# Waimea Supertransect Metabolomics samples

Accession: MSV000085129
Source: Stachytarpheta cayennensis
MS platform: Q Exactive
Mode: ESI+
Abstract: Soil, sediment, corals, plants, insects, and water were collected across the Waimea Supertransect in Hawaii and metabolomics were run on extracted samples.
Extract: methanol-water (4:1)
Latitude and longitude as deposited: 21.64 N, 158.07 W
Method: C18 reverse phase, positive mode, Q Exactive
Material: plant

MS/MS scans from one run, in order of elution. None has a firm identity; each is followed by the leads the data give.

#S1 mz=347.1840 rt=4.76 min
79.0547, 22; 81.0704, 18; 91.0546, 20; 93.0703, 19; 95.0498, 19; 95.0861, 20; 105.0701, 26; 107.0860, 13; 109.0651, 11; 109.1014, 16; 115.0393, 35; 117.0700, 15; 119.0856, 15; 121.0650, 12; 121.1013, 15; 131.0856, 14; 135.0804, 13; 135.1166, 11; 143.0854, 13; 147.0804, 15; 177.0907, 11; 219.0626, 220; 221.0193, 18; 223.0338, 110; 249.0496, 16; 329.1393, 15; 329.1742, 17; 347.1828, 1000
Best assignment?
Small ions: 143.0854 C11H11+, 131.0856 C10H11+, 121.1013 C9H13+, 119.0856 C9H11+, 117.0700 C9H9+, 115.0393 C5H7O3+, 109.1014 C8H13+, 107.0860 C8H11+, 105.0701 C8H9+, 95.0861 C7H11+, 95.0498 C6H7O+, 93.0703 C7H9+, 91.0546 C7H7+, 81.0704 C6H9+, 79.0547 C6H7+.

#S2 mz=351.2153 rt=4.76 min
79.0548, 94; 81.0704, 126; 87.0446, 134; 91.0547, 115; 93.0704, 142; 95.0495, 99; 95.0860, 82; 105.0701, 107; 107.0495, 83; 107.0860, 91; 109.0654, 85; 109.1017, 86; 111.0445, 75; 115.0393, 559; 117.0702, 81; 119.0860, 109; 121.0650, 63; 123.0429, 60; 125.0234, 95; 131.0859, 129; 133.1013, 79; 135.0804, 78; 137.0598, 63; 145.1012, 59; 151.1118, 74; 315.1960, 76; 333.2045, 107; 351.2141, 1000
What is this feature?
Precursor loses H2O to 333.2045, 2 H2O to 315.1960. Candidate ion formulas, none certain: C20H31O5+ 0.87. Under C20H31O5+: peaks explained: 315.1960 C20H27O3+, 151.1118 C10H15O+, 145.1012 C11H13+, 137.0598 C8H9O2+, 135.0804 C9H11O+, 133.1013 C10H13+, 131.0859 C10H11+, 125.0234 C6H5O3+, 121.0650 C8H9O+, 119.0860 C9H11+, 117.0702 C9H9+, 115.0393 C5H7O3+, 111.0445 C6H7O2+, 109.1017 C8H13+, 109.0654 C7H9O+, 107.0860 C8H11+, 107.0495 C7H7O+, 105.0701 C8H9+, 95.0860 C7H11+, 95.0495 C6H7O+, 93.0704 C7H9+, 91.0547 C7H7+, 87.0446 C4H7O2+, 81.0704 C6H9+, 79.0548 C6H7+. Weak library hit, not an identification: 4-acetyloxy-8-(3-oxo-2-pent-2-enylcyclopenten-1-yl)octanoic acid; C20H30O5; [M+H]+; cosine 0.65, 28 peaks. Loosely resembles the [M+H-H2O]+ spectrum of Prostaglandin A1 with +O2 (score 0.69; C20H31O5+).

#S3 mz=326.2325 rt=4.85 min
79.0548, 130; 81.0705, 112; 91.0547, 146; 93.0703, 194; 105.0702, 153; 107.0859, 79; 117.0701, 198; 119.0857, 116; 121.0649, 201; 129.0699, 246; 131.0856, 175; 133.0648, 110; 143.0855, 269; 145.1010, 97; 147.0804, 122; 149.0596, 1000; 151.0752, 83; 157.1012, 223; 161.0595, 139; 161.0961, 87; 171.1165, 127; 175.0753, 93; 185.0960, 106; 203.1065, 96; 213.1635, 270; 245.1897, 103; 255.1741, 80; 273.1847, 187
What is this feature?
C18H32NO4+; most likely C18H28O4 as [M+NH4]+. No structure assigned. (p = 0.76).
Assigned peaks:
273.1847 C18H25O2+ loss of 2 H2O + NH3
255.1741 C18H23O+ loss of H9NO3
245.1897 C17H25O+ loss of CH7NO3
213.1635 C16H21+ loss of C2H11NO4
175.0753 C11H11O2+ loss of C7H21NO2
171.1165 C13H15+ loss of C5H17NO4
161.0961 C11H13O+ loss of C7H19NO3
161.0595 C10H9O2+ loss of C8H23NO2
157.1012 C12H13+ loss of C6H19NO4
151.0752 C9H11O2+ loss of C9H21NO2
149.0596 C9H9O2+ loss of C9H23NO2
147.0804 C10H11O+ loss of C8H21NO3
145.1010 C11H13+ loss of C7H19NO4
143.0855 C11H11+ loss of C7H21NO4
133.0648 C9H9O+ loss of C9H23NO3
131.0856 C10H11+ loss of C8H21NO4
129.0699 C10H9+ loss of C8H23NO4
121.0649 C8H9O+
119.0857 C9H11+
117.0701 C9H9+
107.0859 C8H11+
105.0702 C8H9+
93.0703 C7H9+
91.0547 C7H7+
81.0705 C6H9+
79.0548 C6H7+

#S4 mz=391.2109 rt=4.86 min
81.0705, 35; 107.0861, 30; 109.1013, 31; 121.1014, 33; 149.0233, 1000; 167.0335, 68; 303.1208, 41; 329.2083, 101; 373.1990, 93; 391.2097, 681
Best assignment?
C22H31O6+; most likely C22H30O6 as [M+H]+. No structure assigned. A better scan would help confirm this. (p = 0.84).
Assigned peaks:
391.2097 C22H31O6+ precursor
167.0335 C8H7O4+
149.0233 C8H5O3+

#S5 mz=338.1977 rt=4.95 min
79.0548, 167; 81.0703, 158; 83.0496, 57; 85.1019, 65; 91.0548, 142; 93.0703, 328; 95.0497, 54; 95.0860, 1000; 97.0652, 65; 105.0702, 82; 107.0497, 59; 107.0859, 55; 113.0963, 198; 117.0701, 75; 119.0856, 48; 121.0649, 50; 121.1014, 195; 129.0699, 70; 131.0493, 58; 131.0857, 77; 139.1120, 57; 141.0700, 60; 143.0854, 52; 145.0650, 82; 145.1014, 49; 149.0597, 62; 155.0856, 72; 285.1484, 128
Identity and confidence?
Best ion formula, uncertain: C18H28NO5+. (p = 0.53).
Assigned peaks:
285.1484 C18H21O3+ loss of 2 H2O + NH3
155.0856 C12H11+ loss of C6H17NO5
149.0597 C9H9O2+ loss of C9H19NO3
145.1014 C11H13+ loss of C7H15NO5
145.0650 C10H9O+ loss of C8H19NO4
143.0854 C11H11+ loss of C7H17NO5
141.0700 C11H9+ loss of C7H19NO5
139.1120 C9H15O+ loss of C9H13NO4
131.0857 C10H11+
131.0493 C9H7O+
129.0699 C10H9+
121.1014 C9H13+
121.0649 C8H9O+
119.0856 C9H11+
117.0701 C9H9+
113.0963 C7H13O+
107.0859 C8H11+
107.0497 C7H7O+
105.0702 C8H9+
97.0652 C6H9O+
95.0860 C7H11+
95.0497 C6H7O+
93.0703 C7H9+
91.0548 C7H7+
85.1019 C6H13+
83.0496 C5H7O+
81.0703 C6H9+
79.0548 C6H7+

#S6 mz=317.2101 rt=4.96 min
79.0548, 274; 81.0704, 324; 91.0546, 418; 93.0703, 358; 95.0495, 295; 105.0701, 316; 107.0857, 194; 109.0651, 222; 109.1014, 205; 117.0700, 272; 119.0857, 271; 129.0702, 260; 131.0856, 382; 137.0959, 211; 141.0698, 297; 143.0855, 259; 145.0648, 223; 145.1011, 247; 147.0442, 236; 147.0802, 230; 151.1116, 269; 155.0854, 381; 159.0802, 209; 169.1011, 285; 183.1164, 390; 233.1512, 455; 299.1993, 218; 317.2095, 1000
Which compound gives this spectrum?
Composition C20H29O3+; not identified further. A better scan would help confirm this. (p = 0.98).
Assigned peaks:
317.2095 C20H29O3+ precursor
299.1993 C20H27O2+ loss of H2O
183.1164 C14H15+ loss of C6H14O3
169.1011 C13H13+ loss of C7H16O3
159.0802 C11H11O+ loss of C9H18O2
155.0854 C12H11+ loss of C8H18O3
151.1116 C10H15O+ loss of C10H14O2
147.0802 C10H11O+ loss of C10H18O2
147.0442 C9H7O2+ loss of C11H22O
145.1011 C11H13+ loss of C9H16O3
145.0648 C10H9O+ loss of C10H20O2
143.0855 C11H11+ loss of C9H18O3
141.0698 C11H9+ loss of C9H20O3
137.0959 C9H13O+ loss of C11H16O2
131.0856 C10H11+ loss of C10H18O3
129.0702 C10H9+ loss of C10H20O3
119.0857 C9H11+ loss of C11H18O3
117.0700 C9H9+
109.1014 C8H13+
109.0651 C7H9O+
107.0857 C8H11+
105.0701 C8H9+
95.0495 C6H7O+
93.0703 C7H9+
91.0546 C7H7+
81.0704 C6H9+
79.0548 C6H7+

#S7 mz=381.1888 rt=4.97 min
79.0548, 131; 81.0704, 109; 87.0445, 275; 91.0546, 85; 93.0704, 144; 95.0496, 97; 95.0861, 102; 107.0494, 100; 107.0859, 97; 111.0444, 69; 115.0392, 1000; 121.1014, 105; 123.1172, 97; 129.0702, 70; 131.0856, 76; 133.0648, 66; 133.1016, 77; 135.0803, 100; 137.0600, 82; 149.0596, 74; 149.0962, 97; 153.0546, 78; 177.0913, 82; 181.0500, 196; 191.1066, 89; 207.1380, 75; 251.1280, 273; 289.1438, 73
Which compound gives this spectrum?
C20H29O7+; most likely C20H28O7 as [M+H]+. No structure assigned. (p = 0.73).
Assigned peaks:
289.1438 C17H21O4+ loss of C3H8O3
251.1280 C14H19O4+ loss of C6H10O3
207.1380 C13H19O2+ loss of C7H10O5
191.1066 C12H15O2+ loss of C8H14O5
181.0500 C9H9O4+
177.0913 C11H13O2+
153.0546 C8H9O3+
149.0962 C10H13O+
149.0596 C9H9O2+
137.0600 C8H9O2+
135.0803 C9H11O+
133.1016 C10H13+
133.0648 C9H9O+
131.0856 C10H11+
129.0702 C10H9+
123.1172 C9H15+
121.1014 C9H13+
115.0392 C5H7O3+
111.0444 C6H7O2+
107.0859 C8H11+
107.0494 C7H7O+
95.0861 C7H11+
95.0496 C6H7O+
93.0704 C7H9+
91.0546 C7H7+
87.0445 C4H7O2+
81.0704 C6H9+
79.0548 C6H7+

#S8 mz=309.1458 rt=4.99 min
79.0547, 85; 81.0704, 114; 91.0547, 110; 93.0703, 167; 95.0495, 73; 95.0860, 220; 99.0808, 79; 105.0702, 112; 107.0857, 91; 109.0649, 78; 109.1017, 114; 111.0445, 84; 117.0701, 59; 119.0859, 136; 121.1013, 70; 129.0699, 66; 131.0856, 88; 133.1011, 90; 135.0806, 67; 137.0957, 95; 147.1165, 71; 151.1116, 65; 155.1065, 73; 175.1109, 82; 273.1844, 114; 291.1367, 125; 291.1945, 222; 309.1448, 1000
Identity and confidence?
Precursor loses H2O to 291.1367. Small ions: 147.1165 C11H15+, 133.1011 C10H13+, 131.0856 C10H11+, 129.0699 C10H9+, 121.1013 C9H13+, 119.0859 C9H11+, 117.0701 C9H9+, 111.0445 C6H7O2+, 109.1017 C8H13+, 107.0857 C8H11+, 105.0702 C8H9+, 99.0808 C6H11O+, 95.0860 C7H11+, 95.0495 C6H7O+, 93.0703 C7H9+, 91.0547 C7H7+, 81.0704 C6H9+, 79.0547 C6H7+. Commonly read as 91.0547 (benzyl or tropylium), though other structures fit.

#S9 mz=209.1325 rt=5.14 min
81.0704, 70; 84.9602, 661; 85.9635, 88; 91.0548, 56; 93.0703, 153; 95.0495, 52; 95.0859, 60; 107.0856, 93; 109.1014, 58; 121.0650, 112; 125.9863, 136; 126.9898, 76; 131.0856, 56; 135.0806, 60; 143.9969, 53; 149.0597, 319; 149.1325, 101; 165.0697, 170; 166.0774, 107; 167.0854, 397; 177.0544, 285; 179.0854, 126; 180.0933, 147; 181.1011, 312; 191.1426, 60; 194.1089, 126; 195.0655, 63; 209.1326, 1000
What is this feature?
Likely calcium adduct ion: CaC10H21N2+. (p = 0.50)

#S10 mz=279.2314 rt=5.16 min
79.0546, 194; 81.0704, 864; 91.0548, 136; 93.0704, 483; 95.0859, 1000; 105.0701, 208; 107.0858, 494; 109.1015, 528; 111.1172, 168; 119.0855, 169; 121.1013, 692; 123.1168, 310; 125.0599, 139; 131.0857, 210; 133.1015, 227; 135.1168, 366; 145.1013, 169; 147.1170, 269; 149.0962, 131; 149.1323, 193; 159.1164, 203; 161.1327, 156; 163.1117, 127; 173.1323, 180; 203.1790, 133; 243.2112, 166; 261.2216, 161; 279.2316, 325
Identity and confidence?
Probably FA 18:3, C18H30O2, as [M+H]+. (p = 0.81).
Assigned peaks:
279.2316 C18H31O2+ precursor
261.2216 C18H29O+ loss of H2O
243.2112 C18H27+ loss of 2 H2O
203.1790 C15H23+ loss of C3H8O2
163.1117 C11H15O+ loss of C7H16O
161.1327 C12H17+ loss of C6H14O2
149.1323 C11H17+ loss of C7H14O2
149.0962 C10H13O+ loss of C8H18O
147.1170 C11H15+ loss of C7H16O2
145.1013 C11H13+ loss of C7H18O2
135.1168 C10H15+ loss of C8H16O2
133.1015 C10H13+ loss of C8H18O2
131.0857 C10H11+ loss of C8H20O2
125.0599 C7H9O2+ loss of C11H22
123.1168 C9H15+ loss of C9H16O2
121.1013 C9H13+ loss of C9H18O2
119.0855 C9H11+ loss of C9H20O2
111.1172 C8H15+ loss of C10H16O2
109.1015 C8H13+ loss of C10H18O2
107.0858 C8H11+ loss of C10H20O2
105.0701 C8H9+ loss of C10H22O2
95.0859 C7H11+ loss of C11H20O2
93.0704 C7H9+ loss of C11H22O2
91.0548 C7H7+ loss of C11H24O2
81.0704 C6H9+ loss of C12H22O2
79.0546 C6H7+

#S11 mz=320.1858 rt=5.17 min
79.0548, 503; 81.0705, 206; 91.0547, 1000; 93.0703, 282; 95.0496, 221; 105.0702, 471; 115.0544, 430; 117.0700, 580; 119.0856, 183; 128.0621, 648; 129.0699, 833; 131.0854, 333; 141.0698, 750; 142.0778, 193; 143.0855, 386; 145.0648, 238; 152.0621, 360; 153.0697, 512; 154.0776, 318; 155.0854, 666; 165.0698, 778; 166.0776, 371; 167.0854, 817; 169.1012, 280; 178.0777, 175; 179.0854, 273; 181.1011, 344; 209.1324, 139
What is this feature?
Best ion formula, uncertain: C18H26NO4+. (p = 0.50).
Assigned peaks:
209.1324 C16H17+ loss of C2H9NO4
169.1012 C13H13+ loss of C5H13NO4
167.0854 C13H11+ loss of C5H15NO4
166.0776 C13H10+•
165.0698 C13H9+ loss of C5H17NO4
155.0854 C12H11+ loss of C6H15NO4
154.0776 C12H10+•
153.0697 C12H9+ loss of C6H17NO4
152.0621 C12H8+•
145.0648 C10H9O+ loss of C8H17NO3
143.0855 C11H11+ loss of C7H15NO4
142.0778 C11H10+•
141.0698 C11H9+ loss of C7H17NO4
131.0854 C10H11+ loss of C8H15NO4
129.0699 C10H9+ loss of C8H17NO4
128.0621 C10H8+•
119.0856 C9H11+
117.0700 C9H9+
115.0544 C9H7+
105.0702 C8H9+
95.0496 C6H7O+
93.0703 C7H9+
91.0547 C7H7+
81.0705 C6H9+
79.0548 C6H7+

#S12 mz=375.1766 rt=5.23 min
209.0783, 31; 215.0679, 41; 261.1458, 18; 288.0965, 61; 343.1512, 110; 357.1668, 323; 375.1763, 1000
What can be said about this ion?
Best ion formula, uncertain: C19H28NaO6+. Another ion of the same compound would help confirm this. (p = 0.63).
Assigned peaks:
375.1763 C19H28NaO6+ precursor
357.1668 C19H26NaO5+ loss of H2O
343.1512 C18H24NaO5+ loss of CH4O
288.0965 C14H17NaO5+•
261.1458 C14H22NaO3+ loss of C5H6O3
215.0679 C11H12NaO3+ loss of C8H16O3
209.0783 C9H14NaO4+ loss of C10H14O2

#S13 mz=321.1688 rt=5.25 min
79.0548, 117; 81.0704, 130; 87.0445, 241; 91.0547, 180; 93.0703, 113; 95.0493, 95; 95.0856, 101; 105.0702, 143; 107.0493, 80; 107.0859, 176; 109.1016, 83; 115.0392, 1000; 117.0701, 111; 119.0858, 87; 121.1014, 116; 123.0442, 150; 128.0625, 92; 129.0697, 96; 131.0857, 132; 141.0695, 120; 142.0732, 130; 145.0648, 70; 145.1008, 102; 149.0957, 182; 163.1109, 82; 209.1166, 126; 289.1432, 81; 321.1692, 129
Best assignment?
Best ion formula, uncertain: C18H25O5+. (p = 0.63).
Assigned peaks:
321.1692 C18H25O5+ precursor
289.1432 C17H21O4+ loss of CH4O
209.1166 C12H17O3+ loss of C6H8O2
149.0957 C10H13O+ loss of C8H12O4
145.1008 C11H13+ loss of C7H12O5
145.0648 C10H9O+ loss of C8H16O4
141.0695 C11H9+ loss of C7H16O5
131.0857 C10H11+ loss of C8H14O5
129.0697 C10H9+ loss of C8H16O5
123.0442 C7H7O2+ loss of C11H18O3
121.1014 C9H13+
119.0858 C9H11+
117.0701 C9H9+
115.0392 C5H7O3+
109.1016 C8H13+
107.0859 C8H11+
107.0493 C7H7O+
105.0702 C8H9+
95.0856 C7H11+
95.0493 C6H7O+
93.0703 C7H9+
91.0547 C7H7+
87.0445 C4H7O2+
81.0704 C6H9+
79.0548 C6H7+

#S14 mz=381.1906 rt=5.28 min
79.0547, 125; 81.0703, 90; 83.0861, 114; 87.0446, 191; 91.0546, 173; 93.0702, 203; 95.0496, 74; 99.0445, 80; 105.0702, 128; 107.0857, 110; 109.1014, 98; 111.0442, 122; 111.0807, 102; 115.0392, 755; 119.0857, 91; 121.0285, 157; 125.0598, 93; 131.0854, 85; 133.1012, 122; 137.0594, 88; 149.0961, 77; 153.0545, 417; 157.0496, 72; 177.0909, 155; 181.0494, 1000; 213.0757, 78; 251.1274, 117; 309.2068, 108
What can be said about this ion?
C20H29O7+; most likely C20H28O7 as [M+H]+. No structure assigned. (p = 0.77).
Assigned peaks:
309.2068 C18H29O4+ loss of C2O3
251.1274 C14H19O4+ loss of C6H10O3
213.0757 C10H13O5+ loss of C10H16O2
181.0494 C9H9O4+
177.0909 C11H13O2+
157.0496 C7H9O4+
153.0545 C8H9O3+
149.0961 C10H13O+
137.0594 C8H9O2+
133.1012 C10H13+
131.0854 C10H11+
125.0598 C7H9O2+
121.0285 C7H5O2+
119.0857 C9H11+
115.0392 C5H7O3+
111.0807 C7H11O+
111.0442 C6H7O2+
109.1014 C8H13+
107.0857 C8H11+
105.0702 C8H9+
99.0445 C5H7O2+
95.0496 C6H7O+
93.0702 C7H9+
91.0546 C7H7+
87.0446 C4H7O2+
83.0861 C6H11+
81.0703 C6H9+
79.0547 C6H7+

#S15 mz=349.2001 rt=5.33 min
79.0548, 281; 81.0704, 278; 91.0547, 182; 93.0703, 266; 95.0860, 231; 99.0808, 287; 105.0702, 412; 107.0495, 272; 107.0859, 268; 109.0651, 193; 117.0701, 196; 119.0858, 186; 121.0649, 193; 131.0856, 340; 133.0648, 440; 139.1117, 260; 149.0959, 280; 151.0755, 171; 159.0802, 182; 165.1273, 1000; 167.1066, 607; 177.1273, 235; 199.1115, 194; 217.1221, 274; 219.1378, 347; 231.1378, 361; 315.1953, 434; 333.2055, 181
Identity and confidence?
C20H29O5+; most likely C20H28O5 as [M+H]+. No structure assigned. (p = 0.84).
Assigned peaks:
231.1378 C15H19O2+ loss of C5H10O3
219.1378 C14H19O2+ loss of C6H10O3
217.1221 C14H17O2+ loss of C6H12O3
199.1115 C14H15O+ loss of C6H14O4
177.1273 C12H17O+ loss of C8H12O4
167.1066 C10H15O2+ loss of C10H14O3
165.1273 C11H17O+ loss of C9H12O4
159.0802 C11H11O+ loss of C9H18O4
151.0755 C9H11O2+ loss of C11H18O3
149.0959 C10H13O+
139.1117 C9H15O+
133.0648 C9H9O+
131.0856 C10H11+
121.0649 C8H9O+
119.0858 C9H11+
117.0701 C9H9+
109.0651 C7H9O+
107.0859 C8H11+
107.0495 C7H7O+
105.0702 C8H9+
99.0808 C6H11O+
95.0860 C7H11+
93.0703 C7H9+
91.0547 C7H7+
81.0704 C6H9+
79.0548 C6H7+

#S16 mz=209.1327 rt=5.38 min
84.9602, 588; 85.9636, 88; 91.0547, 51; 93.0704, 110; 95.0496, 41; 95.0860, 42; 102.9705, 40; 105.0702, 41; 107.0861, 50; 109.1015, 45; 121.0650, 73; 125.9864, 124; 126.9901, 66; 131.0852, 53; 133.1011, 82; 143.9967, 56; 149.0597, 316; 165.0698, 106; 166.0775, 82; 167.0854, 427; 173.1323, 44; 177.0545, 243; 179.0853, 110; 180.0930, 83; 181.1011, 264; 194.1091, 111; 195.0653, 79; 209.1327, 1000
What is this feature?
Likely calcium adduct ion: CaC10H21N2+. (p = 0.50)

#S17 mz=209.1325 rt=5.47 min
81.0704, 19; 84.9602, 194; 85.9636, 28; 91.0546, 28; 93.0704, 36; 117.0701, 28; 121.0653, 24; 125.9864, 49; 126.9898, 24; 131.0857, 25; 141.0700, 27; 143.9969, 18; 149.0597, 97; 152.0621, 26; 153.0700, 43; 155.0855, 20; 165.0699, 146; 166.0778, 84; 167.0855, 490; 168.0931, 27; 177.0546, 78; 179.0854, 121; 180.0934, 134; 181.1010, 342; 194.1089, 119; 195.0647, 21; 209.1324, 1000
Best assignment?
Best ion formula, uncertain: C16H17+. (p = 0.70).
Assigned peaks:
209.1324 C16H17+ precursor
194.1089 C15H14+•
181.1010 C14H13+ loss of C2H4
180.0934 C14H12+•
179.0854 C14H11+ loss of C2H6
167.0855 C13H11+ loss of C3H6
166.0778 C13H10+•
165.0699 C13H9+ loss of C3H8
155.0855 C12H11+ loss of C4H6
153.0700 C12H9+ loss of C4H8
141.0700 C11H9+ loss of C5H8
131.0857 C10H11+ loss of C6H6
117.0701 C9H9+ loss of C7H8
93.0704 C7H9+ loss of C9H8
91.0546 C7H7+ loss of C9H10

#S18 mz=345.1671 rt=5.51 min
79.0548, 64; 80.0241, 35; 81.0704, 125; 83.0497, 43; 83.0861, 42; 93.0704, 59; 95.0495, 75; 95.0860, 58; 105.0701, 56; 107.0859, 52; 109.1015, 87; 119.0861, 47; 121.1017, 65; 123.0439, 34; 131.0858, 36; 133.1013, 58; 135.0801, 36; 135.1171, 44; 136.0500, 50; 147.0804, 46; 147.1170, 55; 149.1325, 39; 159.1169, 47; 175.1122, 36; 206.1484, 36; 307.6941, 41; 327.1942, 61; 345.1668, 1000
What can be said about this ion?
Best ion formula, uncertain: C18H26NaO5+. (p = 0.73).
Assigned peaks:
345.1668 C18H26NaO5+ precursor
175.1122 C12H15O+ loss of C6H11NaO4
159.1169 C12H15+ loss of C6H11NaO5
149.1325 C11H17+ loss of C7H9NaO5
147.1170 C11H15+ loss of C7H11NaO5
147.0804 C10H11O+ loss of C8H15NaO4
135.1171 C10H15+
135.0801 C9H11O+
133.1013 C10H13+
131.0858 C10H11+
123.0439 C7H7O2+
121.1017 C9H13+
119.0861 C9H11+
109.1015 C8H13+
107.0859 C8H11+
105.0701 C8H9+
95.0860 C7H11+
95.0495 C6H7O+
93.0704 C7H9+
83.0861 C6H11+
83.0497 C5H7O+
81.0704 C6H9+
79.0548 C6H7+

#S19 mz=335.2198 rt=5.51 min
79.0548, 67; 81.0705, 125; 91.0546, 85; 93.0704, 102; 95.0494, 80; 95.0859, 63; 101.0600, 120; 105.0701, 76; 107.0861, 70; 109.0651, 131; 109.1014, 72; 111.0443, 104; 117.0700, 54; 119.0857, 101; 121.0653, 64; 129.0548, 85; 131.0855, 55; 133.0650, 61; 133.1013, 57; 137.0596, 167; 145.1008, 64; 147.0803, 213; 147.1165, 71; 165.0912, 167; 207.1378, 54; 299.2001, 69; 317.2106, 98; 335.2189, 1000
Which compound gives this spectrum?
Precursor loses H2O to 317.2106, 2 H2O to 299.2001. Candidate ion formulas, none certain: C20H31O4+ 0.88. Under C20H31O4+: fragment formulas: 317.2106 C20H29O3+, 299.2001 C20H27O2+, 207.1378 C13H19O2+, 165.0912 C10H13O2+, 147.1165 C11H15+, 147.0803 C10H11O+, 145.1008 C11H13+, 137.0596 C8H9O2+, 133.1013 C10H13+, 133.0650 C9H9O+, 131.0855 C10H11+, 129.0548 C6H9O3+, 121.0653 C8H9O+, 119.0857 C9H11+, 117.0700 C9H9+, 111.0443 C6H7O2+, 109.1014 C8H13+, 109.0651 C7H9O+, 107.0861 C8H11+, 105.0701 C8H9+, 101.0600 C5H9O2+, 95.0859 C7H11+, 95.0494 C6H7O+, 93.0704 C7H9+, 91.0546 C7H7+, 81.0705 C6H9+, 79.0548 C6H7+. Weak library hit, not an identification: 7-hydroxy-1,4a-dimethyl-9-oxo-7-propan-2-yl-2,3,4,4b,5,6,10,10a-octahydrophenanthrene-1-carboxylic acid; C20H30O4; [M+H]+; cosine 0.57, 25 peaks. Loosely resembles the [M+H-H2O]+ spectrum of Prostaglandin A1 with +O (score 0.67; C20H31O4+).
